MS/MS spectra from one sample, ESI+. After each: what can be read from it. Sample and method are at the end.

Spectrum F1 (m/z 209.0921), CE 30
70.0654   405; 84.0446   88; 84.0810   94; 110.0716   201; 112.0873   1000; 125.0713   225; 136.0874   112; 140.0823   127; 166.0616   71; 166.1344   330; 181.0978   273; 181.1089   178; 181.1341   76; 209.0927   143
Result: Best ion formula, uncertain: C10H13N2O3+. A better scan would help confirm this.

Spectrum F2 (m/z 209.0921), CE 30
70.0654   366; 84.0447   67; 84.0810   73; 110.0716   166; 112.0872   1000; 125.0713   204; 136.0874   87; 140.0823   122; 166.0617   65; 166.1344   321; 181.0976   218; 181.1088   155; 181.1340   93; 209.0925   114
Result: Best ion formula, uncertain: C10H13N2O3+. A better scan would help confirm this.

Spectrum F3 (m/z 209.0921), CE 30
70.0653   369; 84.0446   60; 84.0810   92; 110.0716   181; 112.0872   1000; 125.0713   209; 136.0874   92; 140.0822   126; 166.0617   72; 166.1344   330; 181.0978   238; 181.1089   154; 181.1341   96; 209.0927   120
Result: Best ion formula, uncertain: C10H13N2O3+. A better scan would help confirm this.

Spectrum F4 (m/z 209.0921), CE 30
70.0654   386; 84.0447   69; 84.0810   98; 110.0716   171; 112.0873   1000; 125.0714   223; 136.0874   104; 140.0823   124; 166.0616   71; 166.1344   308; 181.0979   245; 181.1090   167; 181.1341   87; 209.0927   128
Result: Best ion formula, uncertain: C10H13N2O3+. A better scan would help confirm this.

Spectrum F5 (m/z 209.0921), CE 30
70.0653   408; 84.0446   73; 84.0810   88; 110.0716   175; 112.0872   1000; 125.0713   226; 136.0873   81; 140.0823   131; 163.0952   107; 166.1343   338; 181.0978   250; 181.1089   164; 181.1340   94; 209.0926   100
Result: Best ion formula, uncertain: C10H13N2O3+. A better scan would help confirm this.

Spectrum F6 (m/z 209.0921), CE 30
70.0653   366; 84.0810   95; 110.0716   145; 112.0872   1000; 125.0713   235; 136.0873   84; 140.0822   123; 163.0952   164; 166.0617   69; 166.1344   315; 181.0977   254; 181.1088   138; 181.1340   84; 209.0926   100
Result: Best ion formula, uncertain: C10H13N2O3+.

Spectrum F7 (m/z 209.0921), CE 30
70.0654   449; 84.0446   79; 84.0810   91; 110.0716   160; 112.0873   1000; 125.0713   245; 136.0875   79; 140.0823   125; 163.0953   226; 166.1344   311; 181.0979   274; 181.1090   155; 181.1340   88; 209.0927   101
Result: Best ion formula, uncertain: C10H13N2O3+.

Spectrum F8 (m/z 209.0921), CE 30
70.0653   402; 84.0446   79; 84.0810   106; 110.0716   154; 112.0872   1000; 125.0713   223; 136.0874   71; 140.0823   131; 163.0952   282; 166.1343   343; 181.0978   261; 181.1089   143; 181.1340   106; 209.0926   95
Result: Best ion formula, uncertain: C10H13N2O3+.

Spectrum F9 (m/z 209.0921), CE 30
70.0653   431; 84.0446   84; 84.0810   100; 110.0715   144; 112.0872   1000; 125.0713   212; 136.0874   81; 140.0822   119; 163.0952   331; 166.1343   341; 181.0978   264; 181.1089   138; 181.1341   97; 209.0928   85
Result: Best ion formula, uncertain: C10H13N2O3+.

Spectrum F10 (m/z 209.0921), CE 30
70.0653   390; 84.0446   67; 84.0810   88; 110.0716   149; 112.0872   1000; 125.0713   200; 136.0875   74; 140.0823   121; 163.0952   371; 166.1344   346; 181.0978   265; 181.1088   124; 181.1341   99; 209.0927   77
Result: Best ion formula, uncertain: C10H13N2O3+.

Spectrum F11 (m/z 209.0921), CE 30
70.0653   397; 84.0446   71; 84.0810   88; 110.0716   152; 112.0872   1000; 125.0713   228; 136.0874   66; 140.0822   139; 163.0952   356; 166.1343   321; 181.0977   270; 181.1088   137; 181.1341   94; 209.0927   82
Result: Best ion formula, uncertain: C10H13N2O3+.

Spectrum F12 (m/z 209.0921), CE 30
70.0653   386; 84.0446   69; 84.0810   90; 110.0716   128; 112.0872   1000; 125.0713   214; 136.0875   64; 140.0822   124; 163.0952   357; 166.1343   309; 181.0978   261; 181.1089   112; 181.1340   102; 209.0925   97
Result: Best ion formula, uncertain: C10H13N2O3+.

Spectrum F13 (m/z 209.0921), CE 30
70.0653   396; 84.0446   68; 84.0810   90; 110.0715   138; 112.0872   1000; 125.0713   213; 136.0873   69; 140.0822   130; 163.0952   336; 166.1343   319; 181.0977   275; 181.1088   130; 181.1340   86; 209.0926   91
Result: Best ion formula, uncertain: C10H13N2O3+.

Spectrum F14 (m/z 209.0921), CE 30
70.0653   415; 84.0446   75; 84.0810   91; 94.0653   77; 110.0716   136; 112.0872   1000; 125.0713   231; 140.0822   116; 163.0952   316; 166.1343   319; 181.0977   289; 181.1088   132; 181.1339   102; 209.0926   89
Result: Best ion formula, uncertain: C10H13N2O3+.

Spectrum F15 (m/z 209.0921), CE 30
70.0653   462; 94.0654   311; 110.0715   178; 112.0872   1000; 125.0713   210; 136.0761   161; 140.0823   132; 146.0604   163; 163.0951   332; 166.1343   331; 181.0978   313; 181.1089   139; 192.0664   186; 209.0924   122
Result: Best ion formula, uncertain: C10H13N2O3+.

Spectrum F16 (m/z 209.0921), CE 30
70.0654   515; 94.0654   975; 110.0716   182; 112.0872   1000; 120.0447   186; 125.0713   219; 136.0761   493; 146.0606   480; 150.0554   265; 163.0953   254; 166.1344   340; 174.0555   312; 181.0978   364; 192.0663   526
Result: Best ion formula, uncertain: C10H13N2O3+.
Peak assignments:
  70.0654 C4H8N+
  94.0654 C6H8N+
  120.0447 C7H6NO+
  125.0713 C6H9N2O+
  136.0761 C8H10NO+
  146.0606 C9H8NO+
  150.0554 C8H8NO2+
  174.0555 C10H8NO2+
  181.0978 C9H13N2O2+
  192.0663 C10H10NO3+

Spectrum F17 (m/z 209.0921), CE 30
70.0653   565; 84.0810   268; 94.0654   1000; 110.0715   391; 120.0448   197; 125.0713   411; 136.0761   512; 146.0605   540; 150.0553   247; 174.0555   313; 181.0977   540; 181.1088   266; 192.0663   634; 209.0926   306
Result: Likely Kynurenine, Nc1ccccc1C(=O)CC(N)C(=O)O (C10H12N2O3, [M+H]+).
Peak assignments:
  70.0653 C4H8N+
  84.0810 C5H10N+
  94.0654 C6H8N+ from *c1ccccc1N
  120.0448 C7H6NO+ from *C(=O)c1ccccc1N
  125.0713 C6H9N2O+
  136.0761 C8H10NO+ from *CC(=O)c1ccccc1N
  146.0605 C9H8NO+
  150.0553 C8H8NO2+
  174.0555 C10H8NO2+
  181.0977 C9H13N2O2+
  192.0663 C10H10NO3+
  209.0926 C10H13N2O3+ (precursor)
Candidates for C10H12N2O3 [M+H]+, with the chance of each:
  Kynurenine, Nc1ccccc1C(=O)CC(N)C(=O)O: 0.84
  other: 0.16

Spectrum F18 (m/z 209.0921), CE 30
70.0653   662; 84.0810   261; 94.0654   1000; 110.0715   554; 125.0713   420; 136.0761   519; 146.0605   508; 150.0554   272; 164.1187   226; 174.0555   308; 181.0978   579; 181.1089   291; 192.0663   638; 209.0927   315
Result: Likely Kynurenine, Nc1ccccc1C(=O)CC(N)C(=O)O (C10H12N2O3, [M+H]+).
Peak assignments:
  70.0653 C4H8N+
  84.0810 C5H10N+
  94.0654 C6H8N+ from *c1ccccc1N
  125.0713 C6H9N2O+
  136.0761 C8H10NO+ from *CC(=O)c1ccccc1N
  146.0605 C9H8NO+
  150.0554 C8H8NO2+
  174.0555 C10H8NO2+
  181.0978 C9H13N2O2+
  192.0663 C10H10NO3+
  209.0927 C10H13N2O3+ (precursor)
Candidates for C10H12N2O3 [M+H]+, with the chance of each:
  Kynurenine, Nc1ccccc1C(=O)CC(N)C(=O)O: 0.84
  other: 0.16

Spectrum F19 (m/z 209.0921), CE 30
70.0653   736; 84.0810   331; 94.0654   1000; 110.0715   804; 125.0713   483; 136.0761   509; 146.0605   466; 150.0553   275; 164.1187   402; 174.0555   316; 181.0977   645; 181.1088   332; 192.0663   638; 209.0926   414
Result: Likely Kynurenine, Nc1ccccc1C(=O)CC(N)C(=O)O (C10H12N2O3, [M+H]+).
Peak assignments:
  70.0653 C4H8N+
  84.0810 C5H10N+
  94.0654 C6H8N+ from *c1ccccc1N
  125.0713 C6H9N2O+
  136.0761 C8H10NO+ from *CC(=O)c1ccccc1N
  146.0605 C9H8NO+
  150.0553 C8H8NO2+
  174.0555 C10H8NO2+
  181.0977 C9H13N2O2+
  192.0663 C10H10NO3+
  209.0926 C10H13N2O3+ (precursor)
Candidates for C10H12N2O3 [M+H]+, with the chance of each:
  Kynurenine, Nc1ccccc1C(=O)CC(N)C(=O)O: 0.75
  other: 0.25

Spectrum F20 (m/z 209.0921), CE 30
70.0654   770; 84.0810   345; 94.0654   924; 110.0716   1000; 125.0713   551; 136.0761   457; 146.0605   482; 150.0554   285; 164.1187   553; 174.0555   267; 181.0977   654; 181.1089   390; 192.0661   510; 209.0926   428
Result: The ion is C10H13N2O3+.
Peak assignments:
  70.0654 C4H8N+
  84.0810 C5H10N+
  94.0654 C6H8N+
  125.0713 C6H9N2O+
  136.0761 C8H10NO+
  146.0605 C9H8NO+
  150.0554 C8H8NO2+
  174.0555 C10H8NO2+
  181.0977 C9H13N2O2+
  192.0661 C10H10NO3+
  209.0926 C10H13N2O3+ (precursor)

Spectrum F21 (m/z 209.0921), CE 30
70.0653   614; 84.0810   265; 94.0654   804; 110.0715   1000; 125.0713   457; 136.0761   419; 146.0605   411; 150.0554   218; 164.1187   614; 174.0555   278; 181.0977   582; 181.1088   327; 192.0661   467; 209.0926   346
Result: The ion is C10H13N2O3+.
Peak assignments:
  70.0653 C4H8N+
  84.0810 C5H10N+
  94.0654 C6H8N+
  125.0713 C6H9N2O+
  136.0761 C8H10NO+
  146.0605 C9H8NO+
  150.0554 C8H8NO2+
  174.0555 C10H8NO2+
  181.0977 C9H13N2O2+
  192.0661 C10H10NO3+
  209.0926 C10H13N2O3+ (precursor)

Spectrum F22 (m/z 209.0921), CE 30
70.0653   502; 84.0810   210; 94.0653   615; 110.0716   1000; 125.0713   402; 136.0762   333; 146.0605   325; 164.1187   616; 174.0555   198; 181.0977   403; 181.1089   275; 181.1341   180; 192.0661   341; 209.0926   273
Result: The ion is C10H13N2O3+.
Peak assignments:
  70.0653 C4H8N+
  84.0810 C5H10N+
  94.0653 C6H8N+
  125.0713 C6H9N2O+
  136.0762 C8H10NO+
  146.0605 C9H8NO+
  174.0555 C10H8NO2+
  181.0977 C9H13N2O2+
  192.0661 C10H10NO3+
  209.0926 C10H13N2O3+ (precursor)

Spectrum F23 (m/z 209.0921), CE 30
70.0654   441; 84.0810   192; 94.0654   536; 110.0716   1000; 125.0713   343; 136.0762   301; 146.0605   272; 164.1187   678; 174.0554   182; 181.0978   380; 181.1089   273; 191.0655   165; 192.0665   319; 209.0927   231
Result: The ion is C10H13N2O3+.
Peak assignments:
  70.0654 C4H8N+
  84.0810 C5H10N+
  94.0654 C6H8N+
  125.0713 C6H9N2O+
  136.0762 C8H10NO+
  146.0605 C9H8NO+
  174.0554 C10H8NO2+
  181.0978 C9H13N2O2+
  192.0665 C10H10NO3+
  209.0927 C10H13N2O3+ (precursor)

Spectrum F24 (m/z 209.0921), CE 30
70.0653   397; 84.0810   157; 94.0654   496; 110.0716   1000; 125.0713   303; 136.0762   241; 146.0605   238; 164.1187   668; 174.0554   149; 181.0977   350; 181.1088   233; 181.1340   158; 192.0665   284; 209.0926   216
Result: The ion is C10H13N2O3+.
Peak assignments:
  70.0653 C4H8N+
  84.0810 C5H10N+
  94.0654 C6H8N+
  125.0713 C6H9N2O+
  136.0762 C8H10NO+
  146.0605 C9H8NO+
  174.0554 C10H8NO2+
  181.0977 C9H13N2O2+
  192.0665 C10H10NO3+
  209.0926 C10H13N2O3+ (precursor)

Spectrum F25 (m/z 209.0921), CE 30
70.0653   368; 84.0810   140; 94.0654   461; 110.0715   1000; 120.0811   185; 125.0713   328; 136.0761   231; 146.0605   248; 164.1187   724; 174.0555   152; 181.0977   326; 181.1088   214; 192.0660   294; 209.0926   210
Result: The ion is C10H13N2O3+.
Peak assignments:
  70.0653 C4H8N+
  84.0810 C5H10N+
  94.0654 C6H8N+
  120.0811 C8H10N+
  125.0713 C6H9N2O+
  136.0761 C8H10NO+
  146.0605 C9H8NO+
  174.0555 C10H8NO2+
  181.0977 C9H13N2O2+
  192.0660 C10H10NO3+
  209.0926 C10H13N2O3+ (precursor)

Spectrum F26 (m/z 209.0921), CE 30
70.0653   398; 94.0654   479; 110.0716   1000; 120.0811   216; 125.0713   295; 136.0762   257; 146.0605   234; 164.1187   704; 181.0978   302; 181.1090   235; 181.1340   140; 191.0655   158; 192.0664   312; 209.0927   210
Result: The ion is C10H13N2O3+.
Peak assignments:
  70.0653 C4H8N+
  94.0654 C6H8N+
  120.0811 C8H10N+
  125.0713 C6H9N2O+
  136.0762 C8H10NO+
  146.0605 C9H8NO+
  181.0978 C9H13N2O2+
  192.0664 C10H10NO3+
  209.0927 C10H13N2O3+ (precursor)

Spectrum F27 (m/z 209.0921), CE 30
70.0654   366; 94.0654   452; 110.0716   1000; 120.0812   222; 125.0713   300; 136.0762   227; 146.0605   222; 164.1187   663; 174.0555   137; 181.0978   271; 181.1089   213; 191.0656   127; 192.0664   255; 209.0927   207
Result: The ion is C10H13N2O3+.
Peak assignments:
  70.0654 C4H8N+
  94.0654 C6H8N+
  120.0812 C8H10N+
  125.0713 C6H9N2O+
  136.0762 C8H10NO+
  146.0605 C9H8NO+
  174.0555 C10H8NO2+
  181.0978 C9H13N2O2+
  192.0664 C10H10NO3+
  209.0927 C10H13N2O3+ (precursor)

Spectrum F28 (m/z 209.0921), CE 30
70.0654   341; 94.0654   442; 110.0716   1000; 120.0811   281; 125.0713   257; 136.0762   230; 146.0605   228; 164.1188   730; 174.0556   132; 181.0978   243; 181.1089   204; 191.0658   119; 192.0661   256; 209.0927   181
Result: The ion is C10H13N2O3+.
Peak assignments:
  70.0654 C4H8N+
  94.0654 C6H8N+
  120.0811 C8H10N+
  125.0713 C6H9N2O+
  136.0762 C8H10NO+
  146.0605 C9H8NO+
  174.0556 C10H8NO2+
  181.0978 C9H13N2O2+
  192.0661 C10H10NO3+
  209.0927 C10H13N2O3+ (precursor)

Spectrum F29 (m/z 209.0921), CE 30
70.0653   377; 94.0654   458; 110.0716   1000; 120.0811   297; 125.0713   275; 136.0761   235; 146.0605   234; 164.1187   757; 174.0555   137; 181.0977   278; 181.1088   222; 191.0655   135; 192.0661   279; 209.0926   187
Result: The ion is C10H13N2O3+.
Peak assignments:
  70.0653 C4H8N+
  94.0654 C6H8N+
  120.0811 C8H10N+
  125.0713 C6H9N2O+
  136.0761 C8H10NO+
  146.0605 C9H8NO+
  174.0555 C10H8NO2+
  181.0977 C9H13N2O2+
  192.0661 C10H10NO3+
  209.0926 C10H13N2O3+ (precursor)

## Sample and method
Species: Bacteroides uniformis
Acquired on: Thermo Orbitrap Exploris 480
Study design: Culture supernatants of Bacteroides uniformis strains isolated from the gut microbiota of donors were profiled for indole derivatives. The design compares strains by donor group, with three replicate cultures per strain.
Medium: tryptic soy broth
Strain: strain E1
Material: culture supernatant
Sample: chromatography: Reversed phase; CORTECS UPLC T3 (50 x 2.1mm, 1.6um); condition: Control
Project: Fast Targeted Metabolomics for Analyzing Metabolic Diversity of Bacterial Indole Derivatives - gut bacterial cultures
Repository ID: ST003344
